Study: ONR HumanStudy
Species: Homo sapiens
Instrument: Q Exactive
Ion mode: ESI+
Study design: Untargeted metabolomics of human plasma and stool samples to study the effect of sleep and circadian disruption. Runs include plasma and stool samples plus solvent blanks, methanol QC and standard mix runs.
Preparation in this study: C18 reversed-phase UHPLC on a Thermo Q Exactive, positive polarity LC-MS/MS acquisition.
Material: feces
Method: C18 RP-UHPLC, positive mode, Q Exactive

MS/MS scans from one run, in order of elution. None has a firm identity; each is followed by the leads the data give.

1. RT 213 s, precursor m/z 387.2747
strong (>30%): 67.0545 [C5H7+] 69.0701 [C5H9+] 81.0699 [C6H9+] 83.0855 [C6H11+] 93.0698 [C7H9+] 95.0854 [C7H11+] 107.0855 [C8H11+] 109.1012 [C8H13+] 111.0804 [C7H11O+] 125.0961 165.1273 [C11H17O+] 277.2153 [C18H29O2+] 351.2529 [C21H35O4+ (loss of 2 H2O)] 369.2633 [C21H37O5+ (loss of H2O)]
medium (5-30%): 55.0546 [C4H7+] 71.0857 [C5H11+] 79.0543 [C6H7+] 85.1012 [C6H13+] 97.0647 [C6H9O+] 97.1011 [C7H13+] 99.0440 [C5H7O2+] 99.0804 [C6H11O+] 105.0698 [C8H9+] 113.0960 [C7H13O+] 119.0855 [C9H11+] 121.1012 [C9H13+] 123.0804 133.1012 [C10H13+] 135.1169 [C10H15+] 137.0599 [C8H9O2+] 139.1117 [C9H15O+] 147.1168 [C11H15+] 149.1323 [C11H17+] 151.1117 [C10H15O+] 278.2185 295.2255 [C18H31O3+ (loss of C3H8O3)]
Best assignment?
C21H39O6+; most likely C21H38O6 as [M+H]+. No structure assigned.

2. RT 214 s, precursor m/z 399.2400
strong (>30%): 399.2362 [precursor]
medium (5-30%): 71.0493 [C4H7O+] 81.0708 [C6H9+] 93.0708 [C7H9+] 95.0490 [C6H7O+] 95.0855 [C7H11+] 97.0647 [C6H9O+] 99.0440 [C5H7O2+] 101.0597 [C5H9O2+] 107.0855 [C8H11+] 109.0661 [C7H9O+] 111.0804 [C7H11O+] 119.0856 [C9H11+] 123.0805 125.0599 [C7H9O2+] 125.0977 165.0911 [C10H13O2+] 167.0704 [C9H11O3+] 167.1092 183.1013 [C10H15O3+] 330.1087 347.1901 365.1947 [C20H29O6+ (loss of CH6O)]
weak (<5%): 83.0493 [C5H7O+] 83.0864 [C6H11+] 109.1024 [C8H13+] 121.1026 127.0771 129.0548 [C6H9O3+] 135.0821 149.0962 [C10H13O+] 151.0757 [C9H11O2+] 153.0930 195.1021 [C11H15O3+] 209.1174 [C12H17O3+] 217.0860 [C13H13O3+]
Which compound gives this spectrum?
Best ion formula, uncertain: C21H35O7+. This scan alone may not settle the call.

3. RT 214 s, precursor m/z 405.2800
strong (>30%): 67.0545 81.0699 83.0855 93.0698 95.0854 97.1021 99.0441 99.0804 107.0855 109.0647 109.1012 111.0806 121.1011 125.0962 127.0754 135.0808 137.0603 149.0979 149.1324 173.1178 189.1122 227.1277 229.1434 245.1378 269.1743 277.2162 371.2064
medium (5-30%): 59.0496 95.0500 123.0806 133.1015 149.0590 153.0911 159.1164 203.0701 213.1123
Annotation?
Small ions: 159.1164 C12H15+, 149.1324 C11H17+, 133.1015 C10H13+, 121.1011 C9H13+, 109.1012 C8H13+, 107.0855 C8H11+, 97.1021 C7H13+, 95.0854 C7H11+, 95.0500 C6H7O+, 93.0698 C7H9+, 83.0855 C6H11+, 81.0699 C6H9+, 67.0545 C5H7+, 59.0496 C3H7O+. No formula scored well. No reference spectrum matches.

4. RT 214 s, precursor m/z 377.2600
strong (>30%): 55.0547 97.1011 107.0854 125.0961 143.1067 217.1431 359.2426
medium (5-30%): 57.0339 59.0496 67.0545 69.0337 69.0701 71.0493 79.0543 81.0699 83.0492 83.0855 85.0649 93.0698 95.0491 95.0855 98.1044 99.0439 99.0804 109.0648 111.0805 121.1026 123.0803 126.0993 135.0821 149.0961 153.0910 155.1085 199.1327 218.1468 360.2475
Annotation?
Small ions: 107.0854 C8H11+, 97.1011 C7H13+, 95.0855 C7H11+, 93.0698 C7H9+, 83.0855 C6H11+, 81.0699 C6H9+, 79.0543 C6H7+, 69.0701 C5H9+, 67.0545 C5H7+, 59.0496 C3H7O+, 57.0339 C3H5O+, 55.0547 C4H7+. No formula scored well. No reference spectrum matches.

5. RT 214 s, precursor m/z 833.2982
strong (>30%): 175.0367 [C8H8NaO3+] 205.0473 [C9H10NaO4+] 427.2665 428.2700
medium (5-30%): 81.0343 [C5H5O+] 167.0720 179.0728 181.0516 191.0728 207.0682 429.2805
weak (<5%): 83.0496 96.9613 105.0707 [C8H9+] 176.0411 184.0478 203.0695 206.0521 218.0565 233.0837 417.1598 447.3504 633.2822 833.3055 [precursor]
Annotation?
C42H50NaO16+; most likely C42H50O16 as [M+Na]+. No structure assigned. Another ion of the same compound would help confirm this.

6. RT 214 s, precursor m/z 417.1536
strong (>30%): 99.0440 [C5H7O2+] 167.0702 [C9H11O3+] 181.0495 [C9H9O4+]
medium (5-30%): 59.0495 [C3H7O+] 71.0493 [C4H7O+] 81.0701 [C6H9+] 83.0493 [C5H7O+] 85.0649 [C5H9O+] 93.0698 [C7H9+] 95.0491 [C6H7O+] 95.0855 [C7H11+] 97.1012 [C7H13+] 101.0596 [C5H9O2+] 107.0491 [C7H7O+] 107.0855 [C8H11+] 109.0650 [C7H9O+] 109.1013 [C8H13+] 123.0805 125.0597 [C7H9O2+] 125.0962 131.0507 153.0915 [C9H13O2+] 163.0750 [C10H11O2+] 165.0912 [C10H13O2+] 168.0736 173.0597 [C11H9O2+] 182.0530 183.1015 [C10H15O3+] 191.0703 [C11H11O3+] 205.0858 [C12H13O3+] 227.1273 [C12H19O4+] 233.0798 [C13H13O4+] 235.0962 [C13H15O4+] 330.1086 383.2123 387.1437 [C21H23O7+ (loss of CH2O)]
What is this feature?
C22H25O8+; most likely C22H24O8 as [M+H]+. No structure assigned.
Chance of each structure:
  COc1cc(C2OCC3C(c4cc(OC)c5c(c4)OCO5)OCC23)cc(OC)c1O as [M+H]+ (7%)
  COc1cc(C2OCC3C(c4cc(OC)c(O)c(OC)c4)OCC23)cc(C=O)c1O as [M+H]+ (4%)
  Ciwujiatone, COc1cc(C(=O)C2COC(c3cc(OC)c(O)c(OC)c3)C2CO)cc(OC)c1O as [M+H-H2O]+ (4%)
  1-Acetoxypinoresinol, COc1cc(C2OCC3(OC(C)=O)C(c4ccc(O)c(OC)c4)OCC23)ccc1O as [M+H]+ (4%)
  none of these (81%)

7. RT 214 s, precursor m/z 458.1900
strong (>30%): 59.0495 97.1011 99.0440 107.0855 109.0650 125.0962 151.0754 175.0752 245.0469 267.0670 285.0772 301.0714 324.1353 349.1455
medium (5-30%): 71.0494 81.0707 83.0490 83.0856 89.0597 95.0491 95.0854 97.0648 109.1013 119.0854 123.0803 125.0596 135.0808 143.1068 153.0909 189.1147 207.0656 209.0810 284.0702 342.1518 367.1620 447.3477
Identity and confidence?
Small ions: 119.0854 C9H11+, 109.1013 C8H13+, 107.0855 C8H11+, 97.1011 C7H13+, 95.0854 C7H11+, 89.0597 C4H9O2+, 83.0856 C6H11+, 81.0707 C6H9+, 59.0495 C3H7O+. No formula scored well. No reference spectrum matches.

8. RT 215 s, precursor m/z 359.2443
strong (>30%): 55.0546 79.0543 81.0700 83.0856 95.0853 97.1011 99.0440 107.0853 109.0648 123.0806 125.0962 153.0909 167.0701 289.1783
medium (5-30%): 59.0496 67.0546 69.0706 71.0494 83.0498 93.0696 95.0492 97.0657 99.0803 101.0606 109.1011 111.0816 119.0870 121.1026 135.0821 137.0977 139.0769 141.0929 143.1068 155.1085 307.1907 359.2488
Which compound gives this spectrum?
Small ions: 111.0816 C7H11O+, 109.1011 C8H13+, 107.0853 C8H11+, 101.0606 C5H9O2+, 97.1011 C7H13+, 97.0657 C6H9O+, 95.0853 C7H11+, 93.0696 C7H9+, 83.0856 C6H11+, 83.0498 C5H7O+, 81.0700 C6H9+, 79.0543 C6H7+, 69.0706 C5H9+, 67.0546 C5H7+, 59.0496 C3H7O+, 55.0546 C4H7+. Tentative formulas, best first: C19H35O6+ (100% of fragment height). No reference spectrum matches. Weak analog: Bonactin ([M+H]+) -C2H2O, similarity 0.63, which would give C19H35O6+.

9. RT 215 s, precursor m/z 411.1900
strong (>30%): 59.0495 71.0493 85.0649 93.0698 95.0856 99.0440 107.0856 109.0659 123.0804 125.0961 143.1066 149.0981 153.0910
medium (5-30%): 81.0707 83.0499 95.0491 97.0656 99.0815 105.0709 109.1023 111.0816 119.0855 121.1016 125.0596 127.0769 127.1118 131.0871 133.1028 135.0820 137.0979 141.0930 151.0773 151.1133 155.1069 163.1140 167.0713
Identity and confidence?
Small ions: 121.1016 C9H13+, 119.0855 C9H11+, 111.0816 C7H11O+, 109.1023 C8H13+, 109.0659 C7H9O+, 107.0856 C8H11+, 105.0709 C8H9+, 99.0815 C6H11O+, 97.0656 C6H9O+, 95.0856 C7H11+, 93.0698 C7H9+, 83.0499 C5H7O+, 81.0707 C6H9+, 59.0495 C3H7O+. Tentative formulas, best first: C23H27N2O5+ (95% of fragment height). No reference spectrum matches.

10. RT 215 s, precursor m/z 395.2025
strong (>30%): 125.0962 395.2020 [precursor]
medium (5-30%): 69.0343 [C4H5O+] 71.0492 [C4H7O+] 81.0707 [C6H9+] 85.0656 [C5H9O+] 93.0698 [C7H9+] 95.0491 [C6H7O+] 95.0855 [C7H11+] 97.0657 [C6H9O+] 99.0441 [C5H7O2+] 99.0813 [C6H11O+] 107.0856 [C8H11+] 109.0645 [C7H9O+] 109.1011 [C8H13+] 111.0815 [C7H11O+] 119.0868 [C9H11+] 121.1012 [C9H13+] 123.0437 [C7H7O2+] 123.0804 125.0600 [C7H9O2+] 127.0754 [C7H11O2+] 127.1117 [C8H15O+] 133.1017 [C10H13+] 135.0820 139.0769 143.1084 145.1030 147.1186 149.0962 [C10H13O+] 153.0907 [C9H13O2+] 155.1065 [C9H15O2+] 163.1140 167.0723 207.1043 209.1170 [C12H17O3+]
Identity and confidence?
Best ion formula, uncertain: C19H32NaO7+. Another ion of the same compound would help confirm this.

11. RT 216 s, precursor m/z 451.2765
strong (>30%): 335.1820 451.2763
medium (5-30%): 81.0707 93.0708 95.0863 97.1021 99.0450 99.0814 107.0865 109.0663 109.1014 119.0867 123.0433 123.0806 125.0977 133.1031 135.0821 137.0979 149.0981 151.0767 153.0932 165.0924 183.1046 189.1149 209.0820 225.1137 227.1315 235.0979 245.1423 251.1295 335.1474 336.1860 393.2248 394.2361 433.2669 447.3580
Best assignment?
Neutral losses: H2O to 433.2669. Small ions: 119.0867 C9H11+, 109.1014 C8H13+, 107.0865 C8H11+, 99.0814 C6H11O+, 99.0450 C5H7O2+, 97.1021 C7H13+, 95.0863 C7H11+, 93.0708 C7H9+, 81.0707 C6H9+. No formula scored well. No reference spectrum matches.

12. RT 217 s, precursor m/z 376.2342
strong (>30%): 59.0495 [C3H7O+] 71.0494 [C4H7O+] 99.0439 [C5H7O2+]
medium (5-30%): 67.0545 [C5H7+] 81.0699 [C6H9+] 83.0499 [C5H7O+] 83.0864 [C6H11+] 85.0655 [C5H9O+] 93.0699 [C7H9+] 95.0490 [C6H7O+] 95.0854 [C7H11+] 97.0649 [C6H9O+] 97.1020 [C7H13+] 99.0804 [C6H11O+] 100.0472 101.0597 [C5H9O2+] 107.0853 [C8H11+] 109.0648 [C7H9O+] 109.1011 [C8H13+] 111.0804 [C7H11O+] 119.0868 [C9H11+] 123.0806 125.0961 127.1132 133.1029 135.0804 [C9H11O+] 149.0977 153.0908 [C9H13O2+] 155.1086 165.0934 171.1018 [C9H15O3+] 183.1017 [C10H15O3+] 189.1147 209.1202
weak (<5%): 121.1021 [C9H13+] 137.0978
What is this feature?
C18H34NO7+; most likely C18H30O7 as [M+NH4]+. No structure assigned.

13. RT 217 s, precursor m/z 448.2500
strong (>30%): 123.0804 125.0961 189.1121 [C9H17O4+] 227.1275 [C12H19O4+] 245.1378 [C12H21O5+] 413.2159 [C21H33O8+ (loss of H2O + NH3)]
medium (5-30%): 67.0544 [C5H7+] 79.0543 [C6H7+] 81.0699 [C6H9+] 83.0855 [C6H11+] 95.0854 [C7H11+] 97.1011 [C7H13+] 107.0854 [C8H11+] 141.0910 [C8H13O2+] 151.0753 [C9H11O2+] 169.0858 [C9H13O3+] 171.1014 [C9H15O3+] 187.0965 [C9H15O4+] 227.1069 [C15H15O2+] 228.1307 243.1221 [C12H19O5+] 246.1411 414.2195
weak (<5%): 55.0546 93.0698 105.0698 [C8H9+] 109.1011 124.0853 133.1013 [C10H13+] 135.0805 143.1066 153.0930 190.1157 227.0965 244.1255 431.2649
Annotation?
Best ion formula, uncertain: C21H38NO9+.

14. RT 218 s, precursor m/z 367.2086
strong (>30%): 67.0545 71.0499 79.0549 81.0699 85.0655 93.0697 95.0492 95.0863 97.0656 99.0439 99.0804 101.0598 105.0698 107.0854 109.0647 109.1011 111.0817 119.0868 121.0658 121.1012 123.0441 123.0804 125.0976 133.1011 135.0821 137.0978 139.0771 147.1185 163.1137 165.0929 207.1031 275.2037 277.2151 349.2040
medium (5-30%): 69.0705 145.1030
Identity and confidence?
Small ions: 133.1011 C10H13+, 121.1012 C9H13+, 121.0658 C8H9O+, 119.0868 C9H11+, 111.0817 C7H11O+, 109.1011 C8H13+, 107.0854 C8H11+, 105.0698 C8H9+, 97.0656 C6H9O+, 95.0863 C7H11+, 93.0697 C7H9+, 85.0655 C5H9O+, 81.0699 C6H9+, 79.0549 C6H7+, 71.0499 C4H7O+, 69.0705 C5H9+, 67.0545 C5H7+. Tentative formulas, best first: C20H31O6+ (86% of fragment height). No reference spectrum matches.

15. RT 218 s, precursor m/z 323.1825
strong (>30%): 71.0499 [C4H7O+] 81.0700 [C6H9+] 83.0499 [C5H7O+] 85.0655 [C5H9O+] 91.0550 [C7H7+] 93.0698 [C7H9+] 95.0490 [C6H7O+] 95.0855 [C7H11+] 97.0648 [C6H9O+] 99.0440 [C5H7O2+] 99.0813 [C6H11O+] 107.0501 [C7H7O+] 107.0866 [C8H11+] 109.0661 [C7H9O+] 109.1023 [C8H13+] 111.0816 [C7H11O+] 121.1025 [C9H13+] 123.0819 125.0963 133.1027 135.0820 137.0613 137.0977 147.0823 149.0983 151.0771 153.0913 [C9H13O2+] 161.0979 163.0772 167.0726 179.1093 197.0814 [C10H13O4+] 281.1218 287.1679 305.1782 307.1939
What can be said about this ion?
Best ion formula, uncertain: C18H27O5+. This scan alone may not settle the call.
